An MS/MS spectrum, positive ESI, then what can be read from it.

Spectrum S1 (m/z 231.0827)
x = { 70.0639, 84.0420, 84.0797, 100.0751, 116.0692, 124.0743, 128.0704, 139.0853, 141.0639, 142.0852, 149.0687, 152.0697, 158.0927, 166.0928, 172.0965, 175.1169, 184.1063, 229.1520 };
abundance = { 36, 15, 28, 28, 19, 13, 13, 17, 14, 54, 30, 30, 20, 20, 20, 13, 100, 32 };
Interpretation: Fragments with one fitting formula: 84.0797 C5H10N+, 70.0639 C4H8N+. Commonly read as 84.0797 (lysine or pipecolate immonium), 70.0639 (proline immonium), though other structures fit. Retention 21 s.

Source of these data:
Source: Homo sapiens
Acquired on: maXis
Preparation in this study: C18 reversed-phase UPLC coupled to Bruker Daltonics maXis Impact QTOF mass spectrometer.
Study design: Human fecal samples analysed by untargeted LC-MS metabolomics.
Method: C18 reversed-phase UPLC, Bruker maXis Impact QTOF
Material: feces
Title: ONR - Human- QTOF
